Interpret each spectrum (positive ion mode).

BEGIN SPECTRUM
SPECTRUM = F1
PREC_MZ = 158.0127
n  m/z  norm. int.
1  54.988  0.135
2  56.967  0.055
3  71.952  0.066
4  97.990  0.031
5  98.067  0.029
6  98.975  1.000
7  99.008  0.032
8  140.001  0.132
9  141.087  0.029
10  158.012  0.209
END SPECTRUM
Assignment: Likely inorganic or metal-containing ion. It comes off at 8 s.

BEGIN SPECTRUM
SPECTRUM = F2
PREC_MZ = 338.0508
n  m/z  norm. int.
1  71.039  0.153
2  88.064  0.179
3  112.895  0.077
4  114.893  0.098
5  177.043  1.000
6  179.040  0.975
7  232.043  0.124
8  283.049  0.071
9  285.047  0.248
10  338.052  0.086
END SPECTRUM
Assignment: Likely inorganic or metal-containing ion. This scan alone may not settle the call. It comes off at 22 s.

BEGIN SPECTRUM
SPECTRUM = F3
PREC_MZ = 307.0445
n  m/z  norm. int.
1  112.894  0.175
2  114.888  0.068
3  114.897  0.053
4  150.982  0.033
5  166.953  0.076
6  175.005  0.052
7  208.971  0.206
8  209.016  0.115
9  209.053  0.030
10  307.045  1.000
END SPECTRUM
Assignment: Likely inorganic or metal-containing ion. It comes off at 24 s.

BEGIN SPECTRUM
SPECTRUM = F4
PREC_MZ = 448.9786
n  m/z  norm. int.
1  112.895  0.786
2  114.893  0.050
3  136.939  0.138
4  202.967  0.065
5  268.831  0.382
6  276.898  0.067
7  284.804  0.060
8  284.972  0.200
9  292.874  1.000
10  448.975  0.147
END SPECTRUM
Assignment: Likely inorganic or metal-containing ion. It comes off at 24 s.

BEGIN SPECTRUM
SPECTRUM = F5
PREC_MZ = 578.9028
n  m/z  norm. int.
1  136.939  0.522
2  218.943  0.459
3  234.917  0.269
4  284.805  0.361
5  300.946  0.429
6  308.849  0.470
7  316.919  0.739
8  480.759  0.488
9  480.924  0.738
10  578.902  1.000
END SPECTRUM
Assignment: Likely inorganic or metal-containing ion. It comes off at 24 s.

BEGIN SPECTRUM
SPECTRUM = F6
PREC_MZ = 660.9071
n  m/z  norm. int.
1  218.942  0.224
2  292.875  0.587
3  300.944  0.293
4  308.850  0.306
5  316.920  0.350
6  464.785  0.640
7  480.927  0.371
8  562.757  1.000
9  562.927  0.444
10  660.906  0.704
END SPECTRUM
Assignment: Likely inorganic or metal-containing ion. It comes off at 25 s.

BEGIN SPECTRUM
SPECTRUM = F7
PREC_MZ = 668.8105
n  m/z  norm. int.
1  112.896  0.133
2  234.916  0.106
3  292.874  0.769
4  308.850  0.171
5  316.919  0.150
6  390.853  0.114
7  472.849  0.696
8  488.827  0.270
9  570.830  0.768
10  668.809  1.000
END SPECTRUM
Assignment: Likely inorganic or metal-containing ion. It comes off at 25 s.

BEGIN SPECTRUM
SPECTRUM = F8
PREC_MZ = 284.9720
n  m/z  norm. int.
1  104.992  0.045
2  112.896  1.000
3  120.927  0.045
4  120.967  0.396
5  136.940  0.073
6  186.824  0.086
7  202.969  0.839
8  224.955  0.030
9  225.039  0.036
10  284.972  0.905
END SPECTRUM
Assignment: Likely inorganic or metal-containing ion. It comes off at 26 s.

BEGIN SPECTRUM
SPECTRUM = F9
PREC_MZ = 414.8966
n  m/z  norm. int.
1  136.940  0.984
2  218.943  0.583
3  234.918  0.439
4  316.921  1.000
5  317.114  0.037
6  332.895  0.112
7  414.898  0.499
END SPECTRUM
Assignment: Likely inorganic or metal-containing ion. It comes off at 26 s.

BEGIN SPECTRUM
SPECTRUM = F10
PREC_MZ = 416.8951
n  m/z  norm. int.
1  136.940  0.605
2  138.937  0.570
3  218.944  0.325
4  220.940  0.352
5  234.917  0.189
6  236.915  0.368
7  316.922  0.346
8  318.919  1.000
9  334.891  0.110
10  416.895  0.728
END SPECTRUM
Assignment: Likely inorganic or metal-containing ion. It comes off at 26 s.

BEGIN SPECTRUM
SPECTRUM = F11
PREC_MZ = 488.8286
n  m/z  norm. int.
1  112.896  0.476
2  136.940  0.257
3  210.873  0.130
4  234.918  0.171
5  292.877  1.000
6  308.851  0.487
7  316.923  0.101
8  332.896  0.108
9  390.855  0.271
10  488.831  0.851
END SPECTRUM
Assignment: Likely inorganic or metal-containing ion. It comes off at 26 s.

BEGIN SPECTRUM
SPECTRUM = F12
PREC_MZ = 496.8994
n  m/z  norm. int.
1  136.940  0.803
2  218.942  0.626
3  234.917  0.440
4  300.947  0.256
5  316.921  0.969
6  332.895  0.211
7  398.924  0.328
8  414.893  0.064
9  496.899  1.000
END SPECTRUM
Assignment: Likely inorganic or metal-containing ion. It comes off at 27 s.

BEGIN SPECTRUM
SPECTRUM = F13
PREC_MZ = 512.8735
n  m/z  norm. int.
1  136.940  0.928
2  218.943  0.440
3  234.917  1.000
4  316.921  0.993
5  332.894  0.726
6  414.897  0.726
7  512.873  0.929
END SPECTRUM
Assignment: Likely inorganic or metal-containing ion. It comes off at 27 s.

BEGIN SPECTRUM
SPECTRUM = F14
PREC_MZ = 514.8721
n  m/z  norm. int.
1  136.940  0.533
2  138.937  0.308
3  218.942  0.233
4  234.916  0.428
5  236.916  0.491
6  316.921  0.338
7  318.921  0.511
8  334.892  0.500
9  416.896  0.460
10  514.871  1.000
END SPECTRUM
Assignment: Likely inorganic or metal-containing ion. It comes off at 27 s.

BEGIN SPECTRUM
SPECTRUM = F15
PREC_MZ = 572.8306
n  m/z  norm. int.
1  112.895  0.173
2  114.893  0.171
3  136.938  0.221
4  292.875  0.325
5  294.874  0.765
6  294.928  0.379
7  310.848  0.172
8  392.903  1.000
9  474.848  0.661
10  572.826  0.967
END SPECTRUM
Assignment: Likely inorganic or metal-containing ion. It comes off at 27 s.

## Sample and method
Sample origin: Mus musculus
Study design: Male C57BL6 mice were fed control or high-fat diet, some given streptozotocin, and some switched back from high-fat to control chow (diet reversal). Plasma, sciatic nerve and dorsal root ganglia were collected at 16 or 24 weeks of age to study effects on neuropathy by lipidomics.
Sample: treatment: high-fat diet plus streptozotocin; material: dorsal root ganglia; time: 16 weeks of age; strain: C57BL/6
Project: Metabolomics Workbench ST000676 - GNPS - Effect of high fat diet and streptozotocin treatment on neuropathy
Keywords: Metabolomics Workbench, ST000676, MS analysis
